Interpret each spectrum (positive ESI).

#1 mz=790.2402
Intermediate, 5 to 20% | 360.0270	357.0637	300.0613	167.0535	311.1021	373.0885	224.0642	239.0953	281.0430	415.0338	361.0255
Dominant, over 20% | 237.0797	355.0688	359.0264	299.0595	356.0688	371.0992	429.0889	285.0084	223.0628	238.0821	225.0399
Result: Reads as siloxane background ion. Estimated probability 0.95. tR 584 s.

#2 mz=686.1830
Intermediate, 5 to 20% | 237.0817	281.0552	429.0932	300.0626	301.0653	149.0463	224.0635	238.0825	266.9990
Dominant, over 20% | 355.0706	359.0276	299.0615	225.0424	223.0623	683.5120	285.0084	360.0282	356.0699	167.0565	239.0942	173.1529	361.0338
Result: Reads as siloxane background ion. Estimated probability 0.95. tR 557 s.

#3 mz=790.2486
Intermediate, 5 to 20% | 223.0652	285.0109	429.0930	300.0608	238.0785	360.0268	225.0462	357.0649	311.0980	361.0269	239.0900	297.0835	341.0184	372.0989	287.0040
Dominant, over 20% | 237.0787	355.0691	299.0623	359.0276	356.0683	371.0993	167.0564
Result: Reads as siloxane background ion. Estimated probability 0.95. tR 588 s.

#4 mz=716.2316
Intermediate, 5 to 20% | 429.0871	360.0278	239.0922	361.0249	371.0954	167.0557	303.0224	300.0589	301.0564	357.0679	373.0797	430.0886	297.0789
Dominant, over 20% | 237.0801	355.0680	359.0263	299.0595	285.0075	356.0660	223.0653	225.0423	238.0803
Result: Reads as siloxane background ion. Estimated probability 0.95. tR 561 s.

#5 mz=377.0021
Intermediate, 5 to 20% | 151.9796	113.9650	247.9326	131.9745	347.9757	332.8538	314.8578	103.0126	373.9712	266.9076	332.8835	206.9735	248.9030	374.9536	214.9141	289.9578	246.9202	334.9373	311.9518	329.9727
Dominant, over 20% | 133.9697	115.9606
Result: Reads as inorganic or metal-containing ion. Estimated probability 0.65. tR 762 s.

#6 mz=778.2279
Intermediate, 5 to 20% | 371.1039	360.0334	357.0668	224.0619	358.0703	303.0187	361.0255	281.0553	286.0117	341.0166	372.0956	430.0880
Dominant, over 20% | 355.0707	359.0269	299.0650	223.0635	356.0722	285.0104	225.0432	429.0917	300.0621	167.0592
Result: Reads as siloxane background ion. Estimated probability 0.95. tR 576 s.

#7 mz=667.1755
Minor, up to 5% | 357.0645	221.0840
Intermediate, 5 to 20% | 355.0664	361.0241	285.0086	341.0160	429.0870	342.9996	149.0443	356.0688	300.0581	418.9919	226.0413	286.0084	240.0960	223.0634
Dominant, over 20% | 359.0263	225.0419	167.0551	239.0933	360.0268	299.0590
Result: Reads as siloxane background ion. Estimated probability 0.95. tR 559 s.

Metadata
Study organism: Coral
Mass spectrometer: Q Exactive
Dataset: Coral Organelles
